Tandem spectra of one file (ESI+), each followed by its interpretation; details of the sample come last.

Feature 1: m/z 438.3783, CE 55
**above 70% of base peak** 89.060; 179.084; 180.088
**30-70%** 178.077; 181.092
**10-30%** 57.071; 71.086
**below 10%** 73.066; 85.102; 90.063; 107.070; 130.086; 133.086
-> Fragments with one fitting formula: 107.070 C4H11O3+, 89.060 C4H9O2+, 71.086 C5H11+. Commonly read as 89.060 (polyethylene glycol unit), though other structures fit. No formula scored well. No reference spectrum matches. Elutes at 763 s.

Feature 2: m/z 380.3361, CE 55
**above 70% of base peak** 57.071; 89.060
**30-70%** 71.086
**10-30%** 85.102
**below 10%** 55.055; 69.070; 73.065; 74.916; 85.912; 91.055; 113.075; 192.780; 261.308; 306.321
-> Likely 3,6,9,12-Tetraoxatetracosan-1-ol, CCCCCCCCCCCCOCCOCCOCCOCCO or a close isomer (C20H42O5, [M+NH4]+). Likely class: Organooxygen compounds. Confidence 0.76. Elutes at 740 s.
Chance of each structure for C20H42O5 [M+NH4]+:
- 3,6,9,12-Tetraoxatetracosan-1-ol, CCCCCCCCCCCCOCCOCCOCCOCCO, p=76%
- 2-[2-[2-[2-(5-methylundecoxy)ethoxy]ethoxy]ethoxy]ethanol, CCCCCCC(C)CCCCOCCOCCOCCOCCO, p=5%
- other, p=19%
Peak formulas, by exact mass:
- m/z 57.071 C4H9+
- m/z 69.070 C5H9+
- m/z 71.086 C5H11+
- m/z 73.065 C4H9O+
- m/z 85.102 C6H13+

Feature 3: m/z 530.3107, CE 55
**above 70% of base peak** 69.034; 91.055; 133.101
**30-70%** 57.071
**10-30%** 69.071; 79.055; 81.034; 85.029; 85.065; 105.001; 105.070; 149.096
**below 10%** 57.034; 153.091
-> Fragments with one fitting formula: 133.101 C10H13+, 105.070 C8H9+, 91.055 C7H7+, 85.065 C5H9O+, 79.055 C6H7+. Commonly read as 91.055 (benzyl or tropylium), though other structures fit. No formula scored well. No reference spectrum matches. Elutes at 770 s.

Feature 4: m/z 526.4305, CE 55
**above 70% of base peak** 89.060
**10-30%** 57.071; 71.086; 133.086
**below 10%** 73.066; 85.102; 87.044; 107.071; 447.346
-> [M+NH4]+ of C27H56O8; a weak lead is CCCCCCCCCCCCCOCCOCCOCCOCCOCCOCCOCCO or something close to it. Likely class: Organooxygen compounds. Confidence 0.67. Elutes at 760 s.
Chance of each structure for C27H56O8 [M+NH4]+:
- CCCCCCCCCCCCCOCCOCCOCCOCCOCCOCCOCCO, p=67%
- CC(C)CCCCCCCCCCOCCOCCOCCOCCOCCOCCOCCO, p=4%
- other, p=29%
Peak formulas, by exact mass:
- m/z 57.071 C4H9+
- m/z 71.086 C5H11+
- m/z 73.066 C4H9O+
- m/z 85.102 C6H13+
- m/z 107.071 C4H11O3+

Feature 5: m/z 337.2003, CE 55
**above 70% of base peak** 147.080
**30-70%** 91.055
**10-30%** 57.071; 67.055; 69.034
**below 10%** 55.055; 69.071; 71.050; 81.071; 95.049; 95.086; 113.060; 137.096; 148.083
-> Best ion formula, uncertain: C19H29O5+. Confidence 0.74. Elutes at 750 s.
Peak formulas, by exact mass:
- m/z 55.055 C4H7+
- m/z 57.071 C4H9+
- m/z 67.055 C5H7+
- m/z 69.034 C4H5O+
- m/z 69.071 C5H9+
- m/z 71.050 C4H7O+
- m/z 81.071 C6H9+
- m/z 91.055 C7H7+
- m/z 95.049 C6H7O+
- m/z 95.086 C7H11+
- m/z 113.060 C6H9O2+
- m/z 137.096 C9H13O+
- m/z 147.080 C10H11O+

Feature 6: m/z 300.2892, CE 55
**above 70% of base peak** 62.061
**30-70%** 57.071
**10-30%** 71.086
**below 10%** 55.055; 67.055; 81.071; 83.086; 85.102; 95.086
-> Likely Palmitoylethanolamide, CCCCCCCCCCCCCCCC(=O)NCCO or a close isomer (C18H37NO2, [M+H]+). Likely class: Organonitrogen compounds. Confidence 0.88. Elutes at 737 s.
Chance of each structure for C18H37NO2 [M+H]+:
- Palmitoylethanolamide, CCCCCCCCCCCCCCCC(=O)NCCO, p=88%
- other, p=12%
Peak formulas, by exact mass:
- m/z 55.055 C4H7+
- m/z 57.071 C4H9+
- m/z 62.061 C2H8NO+
- m/z 67.055 C5H7+
- m/z 71.086 C5H11+
- m/z 81.071 C6H9+
- m/z 85.102 C6H13+
- m/z 95.086 C7H11+

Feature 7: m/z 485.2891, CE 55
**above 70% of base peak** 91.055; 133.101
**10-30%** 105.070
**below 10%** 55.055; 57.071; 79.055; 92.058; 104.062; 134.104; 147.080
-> Likely CCCc1ccc(C2OC(C(O)CO)C3OC(c4ccc(CCC)cc4)OC(CCC)C3O2)cc1 (C29H40O6, [M+H]+). Likely class: Benzene and substituted derivatives. Confidence 0.86. Elutes at 725 s.
Chance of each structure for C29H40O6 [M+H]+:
- CCCc1ccc(C2OC(C(O)CO)C3OC(c4ccc(CCC)cc4)OC(CCC)C3O2)cc1, p=86%
- other, p=14%
Peak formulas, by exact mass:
- m/z 91.055 C7H7+ benzyl/tropylium
- m/z 105.070 C8H9+
- m/z 133.101 C10H13+

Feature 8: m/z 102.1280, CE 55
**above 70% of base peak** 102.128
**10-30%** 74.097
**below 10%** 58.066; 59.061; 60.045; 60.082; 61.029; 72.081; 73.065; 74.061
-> [M+H]+ of C6H15N; best candidate, uncertain: Triethylamine, CCN(CC)CC. Likely class: Organonitrogen compounds. Confidence 0.53. Elutes at 753 s.
Chance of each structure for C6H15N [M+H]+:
- Triethylamine, CCN(CC)CC, p=53%
- other, p=47%
Peak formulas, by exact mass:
- m/z 58.066 C3H8N+ (loss of C3H8)
- m/z 60.082 C3H10N+ (loss of C3H6)
- m/z 72.081 C4H10N+ (loss of C2H6)
- m/z 74.097 C4H12N+ (loss of C2H4)
- m/z 102.128 C6H16N+ (precursor)

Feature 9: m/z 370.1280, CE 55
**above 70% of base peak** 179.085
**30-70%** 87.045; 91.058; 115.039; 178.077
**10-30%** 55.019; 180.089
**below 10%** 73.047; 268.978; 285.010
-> Fragments with one fitting formula: 115.039 C5H7O3+, 87.045 C4H7O2+. No formula scored well. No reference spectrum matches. Elutes at 739 s.

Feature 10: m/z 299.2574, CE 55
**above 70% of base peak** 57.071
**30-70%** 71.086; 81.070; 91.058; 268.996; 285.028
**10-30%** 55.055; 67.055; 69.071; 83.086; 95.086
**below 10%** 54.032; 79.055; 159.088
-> Best ion formula, uncertain: C18H35O3+. The call may need more than this one scan. Confidence 0.84. The spectrum may be mixed. Elutes at 715 s.
Peak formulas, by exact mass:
- m/z 55.055 C4H7+
- m/z 57.071 C4H9+
- m/z 67.055 C5H7+
- m/z 69.071 C5H9+
- m/z 71.086 C5H11+
- m/z 79.055 C6H7+
- m/z 81.070 C6H9+
- m/z 83.086 C6H11+
- m/z 95.086 C7H11+

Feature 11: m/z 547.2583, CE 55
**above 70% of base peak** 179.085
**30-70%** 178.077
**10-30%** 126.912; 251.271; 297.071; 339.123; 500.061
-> No formula scored well. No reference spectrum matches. Elutes at 750 s.

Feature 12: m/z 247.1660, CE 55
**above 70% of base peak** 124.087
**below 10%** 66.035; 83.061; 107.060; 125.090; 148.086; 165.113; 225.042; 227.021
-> Best ion formula, uncertain: C12H19N6+. Confidence 0.74. Elutes at 774 s.
Peak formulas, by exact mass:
- m/z 83.061 C4H7N2+
- m/z 107.060 C6H7N2+
- m/z 124.087 C6H10N3+
- m/z 148.086 C8H10N3+ (loss of C4H9N3)

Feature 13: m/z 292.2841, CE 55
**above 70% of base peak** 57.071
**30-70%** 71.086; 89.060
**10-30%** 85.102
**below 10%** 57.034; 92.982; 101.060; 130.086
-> Likely formula C16H34O3 ([M+NH4]+, ion C16H38NO3+). Confidence 0.78. Elutes at 740 s.
Chance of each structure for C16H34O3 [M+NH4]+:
- 2-(2-dodecoxyethoxy)ethanol, CCCCCCCCCCCCOCCOCCO, p=46%
- 2-[2-(10-methylundecoxy)ethoxy]ethanol, CC(C)CCCCCCCCCOCCOCCO, p=4%
- 2-[2-(9-methylundecoxy)ethoxy]ethanol, CCC(C)CCCCCCCCOCCOCCO, p=3%
- other, p=47%
Peak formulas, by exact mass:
- m/z 57.034 C3H5O+
- m/z 57.071 C4H9+
- m/z 71.086 C5H11+
- m/z 85.102 C6H13+
- m/z 101.060 C5H9O2+

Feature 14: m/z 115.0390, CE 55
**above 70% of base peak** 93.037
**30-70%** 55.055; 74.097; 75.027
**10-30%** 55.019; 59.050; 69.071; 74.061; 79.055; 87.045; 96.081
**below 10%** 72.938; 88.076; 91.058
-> Best ion formula, uncertain: C5H7O3+. The call may need more than this one scan. The spectrum may be mixed. Elutes at 720 s.

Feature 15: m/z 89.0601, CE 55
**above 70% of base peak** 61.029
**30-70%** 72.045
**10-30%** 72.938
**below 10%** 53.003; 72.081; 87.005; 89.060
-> Likely formula C4H8O2 ([M+H]+, ion C4H9O2+). Confidence 0.80. Elutes at 751 s.
Chance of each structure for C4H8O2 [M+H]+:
- Ethyl acetate, CCOC(C)=O, p=36%
- 4-Hydroxy-2-butanone, CC(=O)CCO, p=6%
- Acetoin, CC(=O)C(C)O, p=4%
- other, p=54%
Peak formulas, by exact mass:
- m/z 61.029 C2H5O2+ (loss of C2H4)
- m/z 89.060 C4H9O2+ (precursor)

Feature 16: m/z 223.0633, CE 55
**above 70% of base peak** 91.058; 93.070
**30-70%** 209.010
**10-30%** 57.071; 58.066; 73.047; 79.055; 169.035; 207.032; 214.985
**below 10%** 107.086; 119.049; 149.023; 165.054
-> Fragments with one fitting formula: 107.086 C8H11+, 93.070 C7H9+, 79.055 C6H7+. No formula scored well. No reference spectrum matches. Elutes at 743 s.

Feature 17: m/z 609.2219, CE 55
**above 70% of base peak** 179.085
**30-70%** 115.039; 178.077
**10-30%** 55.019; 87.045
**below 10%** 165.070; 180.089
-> Fragments with one fitting formula: 115.039 C5H7O3+, 87.045 C4H7O2+. No formula scored well. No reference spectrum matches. Elutes at 734 s.

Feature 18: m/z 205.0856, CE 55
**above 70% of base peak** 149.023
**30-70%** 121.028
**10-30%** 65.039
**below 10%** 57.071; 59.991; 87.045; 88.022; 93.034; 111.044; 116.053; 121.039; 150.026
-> Likely Monobutyl phthalate, CCCCOC(=O)c1ccccc1C(=O)O or a close isomer (C12H14O4, [M+H-H2O]+). Confidence 0.87. Elutes at 747 s.
Chance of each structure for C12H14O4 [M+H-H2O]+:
- Monobutyl phthalate, CCCCOC(=O)c1ccccc1C(=O)O, p=45%
- other, p=55%
Peak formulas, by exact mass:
- m/z 57.071 C4H9+
- m/z 65.039 C5H5+
- m/z 93.034 C6H5O+
- m/z 111.044 C6H7O2+ (loss of C6H6O)
- m/z 121.028 C7H5O2+ (loss of C5H8O)
- m/z 149.023 C8H5O3+ (loss of C4H8)

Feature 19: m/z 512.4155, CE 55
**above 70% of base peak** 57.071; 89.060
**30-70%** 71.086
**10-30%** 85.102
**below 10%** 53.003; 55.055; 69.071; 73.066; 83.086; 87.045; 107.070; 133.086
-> [M+NH4]+ of C26H54O8; a weak lead is Dodecylheptaglycol, CCCCCCCCCCCCOCCOCCOCCOCCOCCOCCOCCO or something close to it. Likely class: Organooxygen compounds. Confidence 0.54. Elutes at 730 s.
Chance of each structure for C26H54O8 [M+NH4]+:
- Dodecylheptaglycol, CCCCCCCCCCCCOCCOCCOCCOCCOCCOCCOCCO, p=54%
- other, p=46%
Peak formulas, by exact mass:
- m/z 55.055 C4H7+
- m/z 57.071 C4H9+
- m/z 69.071 C5H9+
- m/z 71.086 C5H11+
- m/z 73.066 C4H9O+
- m/z 85.102 C6H13+
- m/z 87.045 C4H7O2+
- m/z 89.060 C4H9O2+
- m/z 133.086 C6H13O3+

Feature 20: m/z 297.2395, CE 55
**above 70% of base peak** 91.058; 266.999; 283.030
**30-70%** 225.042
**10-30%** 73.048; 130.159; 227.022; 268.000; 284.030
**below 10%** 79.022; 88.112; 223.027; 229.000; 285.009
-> Best ion formula, uncertain: C16H34NaO3+. Another ion of the same compound would help confirm this. Some main peaks are unassigned, so the spectrum may be mixed. Elutes at 741 s.

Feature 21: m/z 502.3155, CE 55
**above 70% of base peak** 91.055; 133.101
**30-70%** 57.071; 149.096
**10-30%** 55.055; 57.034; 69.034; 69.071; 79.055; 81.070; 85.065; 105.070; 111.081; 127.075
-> [M+NH4]+ of C29H40O6; best candidate, uncertain: CCCc1ccc(C2OC(C(O)CO)C3OC(c4ccc(CCC)cc4)OC(CCC)C3O2)cc1. Confidence 0.68. Elutes at 725 s.
Chance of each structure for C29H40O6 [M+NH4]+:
- CCCc1ccc(C2OC(C(O)CO)C3OC(c4ccc(CCC)cc4)OC(CCC)C3O2)cc1, p=68%
- other, p=32%
Peak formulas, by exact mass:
- m/z 55.055 C4H7+
- m/z 57.034 C3H5O+
- m/z 57.071 C4H9+
- m/z 69.034 C4H5O+
- m/z 69.071 C5H9+
- m/z 79.055 C6H7+
- m/z 81.070 C6H9+
- m/z 85.065 C5H9O+
- m/z 91.055 C7H7+
- m/z 105.070 C8H9+
- m/z 111.081 C7H11O+
- m/z 127.075 C7H11O2+
- m/z 133.101 C10H13+
- m/z 149.096 C10H13O+

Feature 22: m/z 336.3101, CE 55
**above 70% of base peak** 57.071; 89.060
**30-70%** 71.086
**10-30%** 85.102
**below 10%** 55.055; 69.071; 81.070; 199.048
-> Likely Triethylene Glycol Monododecyl Ether, CCCCCCCCCCCCOCCOCCOCCO or a close isomer (C18H38O4, [M+NH4]+). Likely class: Organooxygen compounds. Confidence 0.73. Elutes at 736 s.
Chance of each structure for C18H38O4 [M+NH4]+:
- Triethylene Glycol Monododecyl Ether, CCCCCCCCCCCCOCCOCCOCCO, p=73%
- other, p=27%
Peak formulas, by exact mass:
- m/z 57.071 C4H9+
- m/z 71.086 C5H11+
- m/z 85.102 C6H13+

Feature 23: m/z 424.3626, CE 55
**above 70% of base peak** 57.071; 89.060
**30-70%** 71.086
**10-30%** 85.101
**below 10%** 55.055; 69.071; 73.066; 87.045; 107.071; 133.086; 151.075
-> [M+NH4]+ of C22H46O6; a weak lead is Laureth-5, CCCCCCCCCCCCOCCOCCOCCOCCOCCO or something close to it. Confidence 0.57. Elutes at 733 s.
Chance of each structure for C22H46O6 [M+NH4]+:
- Laureth-5, CCCCCCCCCCCCOCCOCCOCCOCCOCCO, p=57%
- CCCCCCCCC(C)CCOCCOCCOCCOCCOCCO, p=5%
- CCCCCCC(C)CCCCOCCOCCOCCOCCOCCO, p=4%
- CCCCCC(C)CCCCCOCCOCCOCCOCCOCCO, p=4%
- other, p=30%
Peak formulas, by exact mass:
- m/z 55.055 C4H7+
- m/z 57.071 C4H9+
- m/z 71.086 C5H11+
- m/z 73.066 C4H9O+
- m/z 85.101 C6H13+

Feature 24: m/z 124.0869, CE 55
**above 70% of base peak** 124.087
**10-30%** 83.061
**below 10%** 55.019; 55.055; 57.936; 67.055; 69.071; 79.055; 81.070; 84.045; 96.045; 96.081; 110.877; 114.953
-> Best ion formula, uncertain: C6H10N3+. Confidence 0.84. Elutes at 772 s.
Peak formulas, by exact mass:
- m/z 55.055 C4H7+ (loss of C2H3N3)
- m/z 67.055 C5H7+ (loss of CH3N3)
- m/z 69.071 C5H9+ (loss of CHN3)
- m/z 83.061 C4H7N2+ (loss of C2H3N)
- m/z 124.087 C6H10N3+ (precursor)

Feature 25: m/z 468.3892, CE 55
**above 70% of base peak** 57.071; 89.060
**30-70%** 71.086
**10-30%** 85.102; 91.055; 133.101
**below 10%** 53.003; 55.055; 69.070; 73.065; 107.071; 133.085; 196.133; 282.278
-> [M+NH4]+ of C24H50O7; a weak lead is Hexaethylene glycol monododecyl ether, CCCCCCCCCCCCOCCOCCOCCOCCOCCOCCO or something close to it. Likely class: Organooxygen compounds. Confidence 0.56. Elutes at 730 s.
Chance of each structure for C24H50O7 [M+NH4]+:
- Hexaethylene glycol monododecyl ether, CCCCCCCCCCCCOCCOCCOCCOCCOCCOCCO, p=56%
- other, p=44%
Peak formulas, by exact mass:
- m/z 53.003 C3HO+
- m/z 55.055 C4H7+
- m/z 57.071 C4H9+
- m/z 69.070 C5H9+
- m/z 71.086 C5H11+
- m/z 73.065 C4H9O+
- m/z 85.102 C6H13+
- m/z 91.055 C7H7+
- m/z 133.101 C10H13+

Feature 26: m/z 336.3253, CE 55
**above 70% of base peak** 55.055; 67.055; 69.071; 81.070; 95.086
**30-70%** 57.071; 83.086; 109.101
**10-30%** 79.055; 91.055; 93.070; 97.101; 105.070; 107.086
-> Tentatively the lipid FA 22:2 amide (C22H41NO, [M+H]+). Confidence 0.89. Elutes at 722 s.
Peak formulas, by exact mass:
- m/z 55.055 C4H7+
- m/z 57.071 C4H9+
- m/z 67.055 C5H7+
- m/z 69.071 C5H9+
- m/z 79.055 C6H7+
- m/z 81.070 C6H9+
- m/z 83.086 C6H11+
- m/z 91.055 C7H7+
- m/z 93.070 C7H9+
- m/z 95.086 C7H11+
- m/z 97.101 C7H13+
- m/z 105.070 C8H9+
- m/z 107.086 C8H11+
- m/z 109.101 C8H13+

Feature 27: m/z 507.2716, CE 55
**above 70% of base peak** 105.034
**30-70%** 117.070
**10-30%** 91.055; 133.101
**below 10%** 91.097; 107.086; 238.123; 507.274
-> [M+Na]+ of C29H40O6; best candidate, uncertain: CCCc1ccc(C2OC(C(O)CO)C3OC(c4ccc(CCC)cc4)OC(CCC)C3O2)cc1. Another ion of the same compound would help confirm this. Confidence 0.64. Elutes at 729 s.
Peak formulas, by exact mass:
- m/z 91.055 C7H7+
- m/z 105.034 C7H5O+
- m/z 107.086 C8H11+
- m/z 117.070 C9H9+
- m/z 133.101 C10H13+
- m/z 507.274 C29H40NaO6+ (precursor)

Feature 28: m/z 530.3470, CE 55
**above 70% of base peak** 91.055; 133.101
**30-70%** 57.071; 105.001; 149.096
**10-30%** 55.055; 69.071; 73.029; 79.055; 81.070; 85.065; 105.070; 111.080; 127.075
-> Best ion formula, uncertain: C31H48NO6+. Confidence 0.53. Elutes at 728 s.
Peak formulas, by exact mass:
- m/z 55.055 C4H7+
- m/z 57.071 C4H9+
- m/z 69.071 C5H9+
- m/z 73.029 C3H5O2+
- m/z 79.055 C6H7+
- m/z 81.070 C6H9+
- m/z 85.065 C5H9O+
- m/z 91.055 C7H7+
- m/z 105.070 C8H9+
- m/z 111.080 C7H11O+
- m/z 127.075 C7H11O2+
- m/z 133.101 C10H13+
- m/z 149.096 C10H13O+

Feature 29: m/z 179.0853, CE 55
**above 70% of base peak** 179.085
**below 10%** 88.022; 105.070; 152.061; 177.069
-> The ion is C14H11+. Elutes at 737 s.

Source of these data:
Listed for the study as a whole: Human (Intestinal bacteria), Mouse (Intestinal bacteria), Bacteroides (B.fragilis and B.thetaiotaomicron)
Mass spectrometer: Thermo Q-Exactive HF
This injection: time: 24 h; treatment: 13C-labelled inulin tracer; material: microbial cells; method: Fmoc-derivatization-LC-HRMS; sample source: Human feces
Project: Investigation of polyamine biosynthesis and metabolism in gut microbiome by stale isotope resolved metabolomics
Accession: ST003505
